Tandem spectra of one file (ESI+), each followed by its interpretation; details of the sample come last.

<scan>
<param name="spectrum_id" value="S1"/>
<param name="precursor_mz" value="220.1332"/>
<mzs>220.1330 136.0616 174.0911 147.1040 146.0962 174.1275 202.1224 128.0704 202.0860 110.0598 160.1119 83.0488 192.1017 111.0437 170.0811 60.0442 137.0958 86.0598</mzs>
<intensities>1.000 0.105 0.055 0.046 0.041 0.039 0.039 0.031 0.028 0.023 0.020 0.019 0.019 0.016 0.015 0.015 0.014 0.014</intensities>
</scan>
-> Likely formula C13H17NO2 ([M+H]+, ion C13H18NO2+). Retention time: 1.9 min.
Peak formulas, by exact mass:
60.0442: C2H6NO+
83.0488: C5H7O+
86.0598: C4H8NO+
110.0598: C6H8NO+
111.0437: C6H7O2+
128.0704: C6H10NO2+ (loss of C7H8)
137.0958: C9H13O+ (loss of C4H5NO)
146.0962: C10H12N+ (loss of C3H6O2)
147.1040: C10H13N+•
160.1119: C11H14N+ (loss of C2H4O2)
174.0911: C11H12NO+ (loss of C2H6O)
174.1275: C12H16N+ (loss of CH2O2)
192.1017: C11H14NO2+ (loss of C2H4)
202.1224: C13H16NO+ (loss of H2O)
220.1330: precursor

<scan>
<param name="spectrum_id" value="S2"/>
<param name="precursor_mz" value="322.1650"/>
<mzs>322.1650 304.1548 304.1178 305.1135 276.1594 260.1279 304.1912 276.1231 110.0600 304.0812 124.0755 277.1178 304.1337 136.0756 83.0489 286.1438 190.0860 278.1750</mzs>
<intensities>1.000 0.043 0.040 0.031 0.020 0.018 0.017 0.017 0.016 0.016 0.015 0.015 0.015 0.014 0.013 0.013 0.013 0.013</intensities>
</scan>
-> Tentative composition C17H24NO5+. Retention time: 1.9 min.
Peak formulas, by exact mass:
83.0489: C5H7O+
110.0600: C6H8NO+
124.0755: C7H10NO+
136.0756: C8H10NO+
190.0860: C11H12NO2+
260.1279: C15H18NO3+ (loss of C2H6O2)
276.1231: C15H18NO4+ (loss of C2H6O)
276.1594: C16H22NO3+ (loss of CH2O2)
278.1750: C16H24NO3+ (loss of CO2)
286.1438: C17H20NO3+ (loss of 2 H2O)
304.1548: C17H22NO4+ (loss of H2O)
322.1650: precursor

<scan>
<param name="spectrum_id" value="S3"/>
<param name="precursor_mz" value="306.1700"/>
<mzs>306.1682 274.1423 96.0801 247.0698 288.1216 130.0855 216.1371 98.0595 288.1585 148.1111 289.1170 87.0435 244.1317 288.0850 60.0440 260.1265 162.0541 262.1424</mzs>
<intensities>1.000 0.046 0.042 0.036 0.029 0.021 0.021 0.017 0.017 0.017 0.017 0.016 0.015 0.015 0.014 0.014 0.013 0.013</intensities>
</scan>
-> Ion formula C17H24NO4+; adduct and structure open. Retention time: 1.9 min.
Peak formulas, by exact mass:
60.0440: C2H6NO+
87.0435: C4H7O2+
96.0801: C6H10N+
98.0595: C5H8NO+
130.0855: C6H12NO2+
148.1111: C10H14N+
162.0541: C9H8NO2+
216.1371: C14H18NO+ (loss of C3H6O3)
262.1424: C15H20NO3+ (loss of C2H4O)
288.1585: C17H22NO3+ (loss of H2O)
306.1682: precursor

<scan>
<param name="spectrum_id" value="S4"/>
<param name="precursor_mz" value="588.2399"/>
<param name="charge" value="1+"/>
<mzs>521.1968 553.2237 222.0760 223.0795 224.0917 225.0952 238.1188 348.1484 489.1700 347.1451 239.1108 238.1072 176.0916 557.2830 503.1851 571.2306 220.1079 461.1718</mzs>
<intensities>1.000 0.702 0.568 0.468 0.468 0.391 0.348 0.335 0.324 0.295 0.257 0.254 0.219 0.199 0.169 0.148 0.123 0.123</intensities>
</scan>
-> No confident formula. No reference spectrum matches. Retention time: 1.9 min.

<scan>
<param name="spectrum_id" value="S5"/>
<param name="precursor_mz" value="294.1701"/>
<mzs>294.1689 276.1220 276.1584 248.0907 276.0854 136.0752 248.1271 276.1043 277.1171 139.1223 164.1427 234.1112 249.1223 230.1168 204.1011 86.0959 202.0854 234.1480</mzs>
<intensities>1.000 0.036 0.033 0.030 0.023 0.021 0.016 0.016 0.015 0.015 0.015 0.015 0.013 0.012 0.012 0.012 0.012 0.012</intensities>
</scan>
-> Tentative composition C16H24NO4+. Retention time: 1.9 min.
Peak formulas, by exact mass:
86.0959: C5H12N+
136.0752: C8H10NO+
164.1427: C11H18N+
204.1011: C12H14NO2+ (loss of C4H10O2)
230.1168: C14H16NO2+ (loss of C2H8O2)
234.1112: C13H16NO3+ (loss of C3H8O)
234.1480: C14H20NO2+ (loss of C2H4O2)
248.1271: C14H18NO3+ (loss of C2H6O)
276.1584: C16H22NO3+ (loss of H2O)
294.1689: precursor

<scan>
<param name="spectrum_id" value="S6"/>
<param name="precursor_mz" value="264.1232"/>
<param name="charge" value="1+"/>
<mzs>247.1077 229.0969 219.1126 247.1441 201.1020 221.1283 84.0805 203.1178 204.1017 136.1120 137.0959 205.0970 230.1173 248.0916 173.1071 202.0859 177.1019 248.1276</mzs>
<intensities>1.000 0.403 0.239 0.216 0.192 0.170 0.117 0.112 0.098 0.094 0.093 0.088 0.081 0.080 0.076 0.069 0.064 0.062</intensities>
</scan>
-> Ion formula C14H18NO4+; adduct and structure open. A better scan would help confirm this. Much of the strong signal is not assigned to this ion. Retention time: 1.9 min.

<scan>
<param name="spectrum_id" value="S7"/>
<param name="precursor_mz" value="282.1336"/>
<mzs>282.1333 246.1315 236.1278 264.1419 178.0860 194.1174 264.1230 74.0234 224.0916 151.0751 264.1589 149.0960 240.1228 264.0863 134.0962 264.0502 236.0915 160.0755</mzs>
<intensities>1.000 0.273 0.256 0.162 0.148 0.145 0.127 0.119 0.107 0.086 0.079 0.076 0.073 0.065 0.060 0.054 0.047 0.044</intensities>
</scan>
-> Likely formula C14H19NO5 ([M+H]+, ion C14H20NO5+). Retention time: 1.9 min.
Peak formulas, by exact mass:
74.0234: C2H4NO2+
134.0962: C9H12N+
149.0960: C10H13O+
151.0751: C9H11O2+
160.0755: C10H10NO+
178.0860: C10H12NO2+
194.1174: C11H16NO2+ (loss of C3H4O3)
224.0916: C11H14NO4+ (loss of C3H6O)
236.0915: C12H14NO4+ (loss of C2H6O)
236.1278: C13H18NO3+ (loss of CH2O2)
240.1228: C12H18NO4+ (loss of C2H2O)
264.1230: C14H18NO4+ (loss of H2O)
282.1333: precursor

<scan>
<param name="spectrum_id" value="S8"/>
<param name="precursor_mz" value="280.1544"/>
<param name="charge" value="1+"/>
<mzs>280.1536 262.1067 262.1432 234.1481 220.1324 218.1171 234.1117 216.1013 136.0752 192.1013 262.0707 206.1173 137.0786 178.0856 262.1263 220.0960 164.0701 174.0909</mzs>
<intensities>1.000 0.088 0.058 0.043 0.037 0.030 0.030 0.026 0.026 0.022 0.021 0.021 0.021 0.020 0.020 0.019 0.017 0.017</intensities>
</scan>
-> Tentative composition C15H22NO4+. Retention time: 2.0 min.
Peak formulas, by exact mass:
136.0752: C8H10NO+
164.0701: C9H10NO2+
174.0909: C11H12NO+
178.0856: C10H12NO2+
192.1013: C11H14NO2+ (loss of C4H8O2)
206.1173: C12H16NO2+ (loss of C3H6O2)
216.1013: C13H14NO2+ (loss of C2H8O2)
218.1171: C13H16NO2+ (loss of C2H6O2)
220.0960: C12H14NO3+ (loss of C3H8O)
220.1324: C13H18NO2+ (loss of C2H4O2)
234.1117: C13H16NO3+ (loss of C2H6O)
234.1481: C14H20NO2+ (loss of CH2O2)
262.1432: C15H20NO3+ (loss of H2O)
280.1536: precursor

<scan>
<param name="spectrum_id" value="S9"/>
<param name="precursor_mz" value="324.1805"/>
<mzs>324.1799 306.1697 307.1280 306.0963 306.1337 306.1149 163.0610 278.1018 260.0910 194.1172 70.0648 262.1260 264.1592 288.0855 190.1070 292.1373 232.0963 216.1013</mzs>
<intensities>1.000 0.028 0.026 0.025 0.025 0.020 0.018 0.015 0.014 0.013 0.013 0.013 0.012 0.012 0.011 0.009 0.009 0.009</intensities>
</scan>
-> Tentative composition C17H26NO5+. Retention time: 2.0 min.

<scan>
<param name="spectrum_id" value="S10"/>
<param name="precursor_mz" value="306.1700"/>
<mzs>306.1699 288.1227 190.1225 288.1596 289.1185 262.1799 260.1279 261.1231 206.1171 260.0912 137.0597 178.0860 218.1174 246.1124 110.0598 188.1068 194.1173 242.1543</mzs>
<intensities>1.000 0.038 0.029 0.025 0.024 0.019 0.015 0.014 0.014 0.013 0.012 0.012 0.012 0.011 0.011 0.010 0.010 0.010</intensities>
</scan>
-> Tentative composition C17H24NO4+. Retention time: 2.0 min.
Peak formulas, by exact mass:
110.0598: C6H8NO+
137.0597: C8H9O2+
178.0860: C10H12NO2+
188.1068: C12H14NO+
190.1225: C12H16NO+
194.1173: C11H16NO2+
206.1171: C12H16NO2+
218.1174: C13H16NO2+ (loss of C4H8O2)
242.1543: C16H20NO+ (loss of CH2O2 + H2O)
246.1124: C14H16NO3+ (loss of C3H8O)
260.1279: C15H18NO3+ (loss of C2H6O)
262.1799: C16H24NO2+ (loss of CO2)
288.1596: C17H22NO3+ (loss of H2O)
306.1699: precursor

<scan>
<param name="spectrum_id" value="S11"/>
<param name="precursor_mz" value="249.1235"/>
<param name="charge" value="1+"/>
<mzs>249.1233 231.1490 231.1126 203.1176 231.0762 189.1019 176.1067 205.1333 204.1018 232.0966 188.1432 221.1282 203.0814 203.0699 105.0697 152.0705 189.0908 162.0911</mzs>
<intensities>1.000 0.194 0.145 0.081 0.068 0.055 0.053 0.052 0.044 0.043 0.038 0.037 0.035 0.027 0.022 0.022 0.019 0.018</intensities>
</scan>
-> Ion formula C13H17N2O3+; adduct and structure open. Retention time: 2.0 min.
Peak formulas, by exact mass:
105.0697: C8H9+
152.0705: C8H10NO2+ (loss of C5H7NO)
162.0911: C10H12NO+ (loss of C3H5NO2)
176.1067: C11H14NO+ (loss of C2H3NO2)
189.0908: C12H13O2+ (loss of CH4N2O)
189.1019: C11H13N2O+ (loss of C2H4O2)
203.0699: C12H11O3+ (loss of CH6N2)
203.0814: C11H11N2O2+ (loss of C2H6O)
203.1176: C12H15N2O+ (loss of CH2O2)
204.1018: C12H14NO2+ (loss of CH3NO)
205.1333: C12H17N2O+ (loss of CO2)
221.1282: C12H17N2O2+ (loss of CO)
231.1126: C13H15N2O2+ (loss of H2O)
232.0966: C13H14NO3+ (loss of NH3)
249.1233: precursor

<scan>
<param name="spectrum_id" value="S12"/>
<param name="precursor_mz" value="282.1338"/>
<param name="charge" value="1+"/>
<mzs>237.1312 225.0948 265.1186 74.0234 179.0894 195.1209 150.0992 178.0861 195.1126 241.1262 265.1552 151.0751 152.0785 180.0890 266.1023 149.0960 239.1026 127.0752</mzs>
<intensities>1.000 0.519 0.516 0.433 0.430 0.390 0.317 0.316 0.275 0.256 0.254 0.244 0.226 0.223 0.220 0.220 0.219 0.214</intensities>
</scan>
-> Ion formula C14H20NO5+; adduct and structure open. A better scan would help confirm this. Much of the strong signal is not assigned to this ion. Retention time: 2.1 min.

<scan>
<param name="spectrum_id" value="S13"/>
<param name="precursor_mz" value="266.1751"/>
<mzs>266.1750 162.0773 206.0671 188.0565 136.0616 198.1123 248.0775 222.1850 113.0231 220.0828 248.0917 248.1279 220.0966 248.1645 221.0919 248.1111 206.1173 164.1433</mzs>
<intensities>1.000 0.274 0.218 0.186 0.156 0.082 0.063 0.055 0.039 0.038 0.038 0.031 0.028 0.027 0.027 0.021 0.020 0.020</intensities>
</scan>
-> Ion formula C15H24NO3+; adduct and structure open. A better scan would help confirm this. Retention time: 2.1 min.

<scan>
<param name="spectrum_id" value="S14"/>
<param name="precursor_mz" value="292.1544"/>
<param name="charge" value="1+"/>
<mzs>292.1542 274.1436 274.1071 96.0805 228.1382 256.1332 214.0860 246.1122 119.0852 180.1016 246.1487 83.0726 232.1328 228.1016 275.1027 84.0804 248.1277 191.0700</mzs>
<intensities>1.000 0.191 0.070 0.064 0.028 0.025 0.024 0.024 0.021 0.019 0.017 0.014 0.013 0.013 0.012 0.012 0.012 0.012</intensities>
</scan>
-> Likely formula C16H21NO4 ([M+H]+, ion C16H22NO4+). Retention time: 2.1 min.
Peak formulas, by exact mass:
84.0804: C5H10N+
96.0805: C6H10N+
119.0852: C9H11+
180.1016: C10H14NO2+
191.0700: C11H11O3+
214.0860: C13H12NO2+ (loss of C3H10O2)
228.1016: C14H14NO2+ (loss of C2H8O2)
228.1382: C15H18NO+ (loss of CH2O2 + H2O)
232.1328: C14H18NO2+ (loss of C2H4O2)
246.1122: C14H16NO3+ (loss of C2H6O)
246.1487: C15H20NO2+ (loss of CH2O2)
248.1277: C14H18NO3+ (loss of C2H4O)
256.1332: C16H18NO2+ (loss of 2 H2O)
274.1436: C16H20NO3+ (loss of H2O)
292.1542: precursor

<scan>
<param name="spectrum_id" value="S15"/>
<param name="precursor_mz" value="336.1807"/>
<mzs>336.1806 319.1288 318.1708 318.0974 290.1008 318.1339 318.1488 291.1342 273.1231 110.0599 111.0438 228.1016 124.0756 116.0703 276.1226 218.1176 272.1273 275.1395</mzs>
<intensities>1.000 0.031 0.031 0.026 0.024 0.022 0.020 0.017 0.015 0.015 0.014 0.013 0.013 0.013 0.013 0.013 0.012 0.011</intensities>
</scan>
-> Tentative composition C18H26NO5+. Retention time: 2.1 min.
Peak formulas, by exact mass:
110.0599: C6H8NO+
111.0438: C6H7O2+
116.0703: C5H10NO2+
124.0756: C7H10NO+
218.1176: C13H16NO2+
272.1273: C16H18NO3+ (loss of C2H8O2)
276.1226: C15H18NO4+ (loss of C3H8O)
336.1806: precursor

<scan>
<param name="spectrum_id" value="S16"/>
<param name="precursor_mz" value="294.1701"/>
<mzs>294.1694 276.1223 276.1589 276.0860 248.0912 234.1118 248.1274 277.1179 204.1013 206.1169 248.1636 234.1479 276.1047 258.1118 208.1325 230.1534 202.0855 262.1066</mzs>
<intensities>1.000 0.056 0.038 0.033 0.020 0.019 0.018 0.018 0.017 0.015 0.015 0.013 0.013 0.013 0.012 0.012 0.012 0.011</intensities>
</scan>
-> Tentative composition C16H24NO4+. Retention time: 2.2 min.
Peak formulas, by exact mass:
204.1013: C12H14NO2+ (loss of C4H10O2)
206.1169: C12H16NO2+ (loss of C4H8O2)
208.1325: C12H18NO2+ (loss of C4H6O2)
230.1534: C15H20NO+ (loss of CH2O2 + H2O)
234.1118: C13H16NO3+ (loss of C3H8O)
234.1479: C14H20NO2+ (loss of C2H4O2)
248.1274: C14H18NO3+ (loss of C2H6O)
248.1636: C15H22NO2+ (loss of CH2O2)
276.1589: C16H22NO3+ (loss of H2O)
294.1694: precursor

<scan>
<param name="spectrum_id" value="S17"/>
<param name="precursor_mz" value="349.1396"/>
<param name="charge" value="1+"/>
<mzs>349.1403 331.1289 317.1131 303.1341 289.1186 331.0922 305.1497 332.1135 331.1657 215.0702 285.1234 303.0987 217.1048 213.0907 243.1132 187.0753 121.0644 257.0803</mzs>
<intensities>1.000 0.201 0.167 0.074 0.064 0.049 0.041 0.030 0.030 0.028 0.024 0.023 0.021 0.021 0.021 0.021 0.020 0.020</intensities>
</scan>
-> Ion formula C17H21N2O6+; adduct and structure open. A better scan would help confirm this. Retention time: 2.2 min.
Peak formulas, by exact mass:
121.0644: C8H9O+
187.0753: C12H11O2+
213.0907: C14H13O2+
215.0702: C13H11O3+
243.1132: C14H15N2O2+
257.0803: C15H13O4+ (loss of C2H8N2O2)
285.1234: C16H17N2O3+ (loss of CH2O2 + H2O)
289.1186: C15H17N2O4+ (loss of C2H4O2)
303.1341: C16H19N2O4+ (loss of CH2O2)
305.1497: C16H21N2O4+ (loss of CO2)
317.1131: C16H17N2O5+ (loss of CH4O)
331.1289: C17H19N2O5+ (loss of H2O)
349.1403: precursor

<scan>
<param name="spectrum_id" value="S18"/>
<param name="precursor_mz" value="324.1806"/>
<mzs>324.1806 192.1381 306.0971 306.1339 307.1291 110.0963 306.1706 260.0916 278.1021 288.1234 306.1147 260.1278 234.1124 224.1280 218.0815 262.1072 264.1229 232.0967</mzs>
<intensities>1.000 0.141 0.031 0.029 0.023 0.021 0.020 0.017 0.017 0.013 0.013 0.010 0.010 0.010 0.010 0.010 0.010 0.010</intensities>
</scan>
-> Likely formula C17H25NO5 ([M+H]+, ion C17H26NO5+). A better scan would help confirm this. Retention time: 2.2 min.
Peak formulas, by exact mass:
110.0963: C7H12N+
192.1381: C12H18NO+
224.1280: C12H18NO3+
234.1124: C13H16NO3+ (loss of C4H10O2)
260.1278: C15H18NO3+ (loss of C2H8O2)
262.1072: C14H16NO4+ (loss of C3H10O)
264.1229: C14H18NO4+ (loss of C3H8O)
324.1806: precursor

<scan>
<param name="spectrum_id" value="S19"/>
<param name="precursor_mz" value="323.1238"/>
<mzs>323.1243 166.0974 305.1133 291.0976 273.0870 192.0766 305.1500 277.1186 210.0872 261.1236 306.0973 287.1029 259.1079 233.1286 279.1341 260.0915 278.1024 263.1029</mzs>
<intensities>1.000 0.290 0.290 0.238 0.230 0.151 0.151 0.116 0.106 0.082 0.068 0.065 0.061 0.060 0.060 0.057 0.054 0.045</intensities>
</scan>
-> Ion formula C15H19N2O6+; adduct and structure open. Retention time: 2.2 min.
Peak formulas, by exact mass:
233.1286: C13H17N2O2+ (loss of C2H2O4)
259.1079: C14H15N2O3+ (loss of CH2O2 + H2O)
260.0915: C14H14NO4+ (loss of CH5NO2)
261.1236: C14H17N2O3+ (loss of CH2O3)
263.1029: C13H15N2O4+ (loss of C2H4O2)
273.0870: C14H13N2O4+ (loss of CH6O2)
277.1186: C14H17N2O4+ (loss of CH2O2)
278.1024: C14H16NO5+ (loss of CH3NO)
279.1341: C14H19N2O4+ (loss of CO2)
287.1029: C15H15N2O4+ (loss of 2 H2O)
291.0976: C14H15N2O5+ (loss of CH4O)
305.1133: C15H17N2O5+ (loss of H2O)
306.0973: C15H16NO6+ (loss of NH3)
323.1243: precursor

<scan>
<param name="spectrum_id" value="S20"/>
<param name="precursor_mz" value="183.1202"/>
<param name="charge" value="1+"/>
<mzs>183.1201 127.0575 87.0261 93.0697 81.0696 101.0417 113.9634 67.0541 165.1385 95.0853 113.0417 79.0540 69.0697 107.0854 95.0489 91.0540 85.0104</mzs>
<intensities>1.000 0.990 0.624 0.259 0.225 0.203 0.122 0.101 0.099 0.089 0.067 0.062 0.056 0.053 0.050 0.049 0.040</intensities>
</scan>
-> Tentative composition C11H19S+. Retention time: 2.2 min.
Peak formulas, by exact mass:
67.0541: C5H7+
69.0697: C5H9+
79.0540: C6H7+
81.0696: C6H9+
85.0104: C4H5S+ (loss of C7H14)
87.0261: C4H7S+ (loss of C7H12)
91.0540: C7H7+ (loss of C4H12S)
93.0697: C7H9+ (loss of C4H10S)
95.0853: C7H11+ (loss of C4H8S)
101.0417: C5H9S+ (loss of C6H10)
107.0854: C8H11+ (loss of C3H8S)
113.0417: C6H9S+ (loss of C5H10)
127.0575: C7H11S+ (loss of C4H8)
183.1201: precursor

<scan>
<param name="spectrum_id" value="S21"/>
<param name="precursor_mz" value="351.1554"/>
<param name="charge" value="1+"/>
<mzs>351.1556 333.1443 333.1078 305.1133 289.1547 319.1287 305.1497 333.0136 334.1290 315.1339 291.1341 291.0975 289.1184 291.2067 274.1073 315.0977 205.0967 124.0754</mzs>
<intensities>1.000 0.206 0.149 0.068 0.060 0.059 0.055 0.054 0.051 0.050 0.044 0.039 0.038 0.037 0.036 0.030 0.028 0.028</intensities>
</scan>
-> Likely formula C17H22N2O6 ([M+H]+, ion C17H23N2O6+). Retention time: 2.4 min.
Peak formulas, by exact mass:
124.0754: C7H10NO+
205.0967: C11H13N2O2+
274.1073: C15H16NO4+ (loss of C2H7NO2)
289.1184: C15H17N2O4+ (loss of C2H6O2)
289.1547: C16H21N2O3+ (loss of CH2O3)
291.0975: C14H15N2O5+ (loss of C3H8O)
291.1341: C15H19N2O4+ (loss of C2H4O2)
305.1133: C15H17N2O5+ (loss of C2H6O)
305.1497: C16H21N2O4+ (loss of CH2O2)
315.1339: C17H19N2O4+ (loss of 2 H2O)
319.1287: C16H19N2O5+ (loss of CH4O)
333.1443: C17H21N2O5+ (loss of H2O)
351.1556: precursor

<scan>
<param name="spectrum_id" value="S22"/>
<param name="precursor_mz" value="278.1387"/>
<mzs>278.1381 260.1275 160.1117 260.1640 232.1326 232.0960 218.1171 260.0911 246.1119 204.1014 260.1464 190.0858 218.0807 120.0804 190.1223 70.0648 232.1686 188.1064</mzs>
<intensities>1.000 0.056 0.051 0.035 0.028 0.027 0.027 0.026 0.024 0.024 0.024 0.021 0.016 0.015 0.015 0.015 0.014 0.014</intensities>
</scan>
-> Likely formula C15H19NO4 ([M+H]+, ion C15H20NO4+). Retention time: 2.5 min.
Peak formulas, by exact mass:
70.0648: C4H8N+
120.0804: C8H10N+
160.1117: C11H14N+
188.1064: C12H14NO+ (loss of C3H6O3)
190.0858: C11H12NO2+ (loss of C4H8O2)
190.1223: C12H16NO+ (loss of C3H4O3)
204.1014: C12H14NO2+ (loss of C3H6O2)
218.0807: C12H12NO3+ (loss of C3H8O)
218.1171: C13H16NO2+ (loss of C2H4O2)
232.0960: C13H14NO3+ (loss of C2H6O)
232.1326: C14H18NO2+ (loss of CH2O2)
246.1119: C14H16NO3+ (loss of CH4O)
260.1275: C15H18NO3+ (loss of H2O)
278.1381: precursor

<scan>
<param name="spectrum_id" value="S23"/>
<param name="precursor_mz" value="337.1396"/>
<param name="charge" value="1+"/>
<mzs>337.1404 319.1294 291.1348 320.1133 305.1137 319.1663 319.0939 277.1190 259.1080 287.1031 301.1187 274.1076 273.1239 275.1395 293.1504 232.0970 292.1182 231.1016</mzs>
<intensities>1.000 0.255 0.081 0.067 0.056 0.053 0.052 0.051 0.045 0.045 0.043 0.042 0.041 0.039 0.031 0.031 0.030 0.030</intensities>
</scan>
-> Ion formula C16H21N2O6+; adduct and structure open. Retention time: 2.5 min.
Peak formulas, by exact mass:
231.1016: C14H15O3+
232.0970: C13H14NO3+
259.1080: C14H15N2O3+ (loss of C2H6O3)
273.1239: C15H17N2O3+ (loss of CH2O2 + H2O)
274.1076: C15H16NO4+ (loss of CH5NO2)
275.1395: C15H19N2O3+ (loss of CH2O3)
287.1031: C15H15N2O4+ (loss of CH6O2)
292.1182: C15H18NO5+ (loss of CH3NO)
301.1187: C16H17N2O4+ (loss of 2 H2O)
305.1137: C15H17N2O5+ (loss of CH4O)
320.1133: C16H18NO6+ (loss of NH3)
337.1404: precursor

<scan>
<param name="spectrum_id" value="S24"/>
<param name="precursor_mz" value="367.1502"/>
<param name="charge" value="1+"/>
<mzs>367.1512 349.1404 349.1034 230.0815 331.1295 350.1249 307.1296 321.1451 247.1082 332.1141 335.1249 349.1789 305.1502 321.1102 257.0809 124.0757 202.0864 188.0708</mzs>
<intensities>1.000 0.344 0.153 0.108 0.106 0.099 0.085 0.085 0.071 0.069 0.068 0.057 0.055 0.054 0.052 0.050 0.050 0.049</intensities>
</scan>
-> Likely formula C17H22N2O7 ([M+H]+, ion C17H23N2O7+). Retention time: 2.6 min.

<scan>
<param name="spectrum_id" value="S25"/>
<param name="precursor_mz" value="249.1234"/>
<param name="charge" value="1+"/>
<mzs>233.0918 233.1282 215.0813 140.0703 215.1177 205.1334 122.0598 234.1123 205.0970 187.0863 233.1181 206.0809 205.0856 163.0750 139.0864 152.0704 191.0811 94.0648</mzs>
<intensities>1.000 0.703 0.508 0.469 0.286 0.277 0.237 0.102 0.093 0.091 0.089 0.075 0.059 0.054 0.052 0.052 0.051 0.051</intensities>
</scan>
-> Tentative composition C13H17N2O3+. May be an in-source fragment. Retention time: 2.6 min.
Peak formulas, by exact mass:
94.0648: C6H8N+
122.0598: C7H8NO+
139.0864: C7H11N2O+
140.0703: C7H10NO2+
152.0704: C8H10NO2+ (loss of C5H7NO)
163.0750: C10H11O2+ (loss of C3H6N2O)
187.0863: C11H11N2O+ (loss of C2H6O2)
191.0811: C10H11N2O2+ (loss of C3H6O)
205.0856: C12H13O3+ (loss of CH4N2)
205.0970: C11H13N2O2+ (loss of C2H4O)
205.1334: C12H17N2O+ (loss of CO2)
206.0809: C11H12NO3+ (loss of C2H5N)
215.0813: C12H11N2O2+ (loss of CH6O)
233.0918: C12H13N2O3+ (loss of CH4)

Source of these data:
Acquired on: Orbitrap Fusion Lumos
This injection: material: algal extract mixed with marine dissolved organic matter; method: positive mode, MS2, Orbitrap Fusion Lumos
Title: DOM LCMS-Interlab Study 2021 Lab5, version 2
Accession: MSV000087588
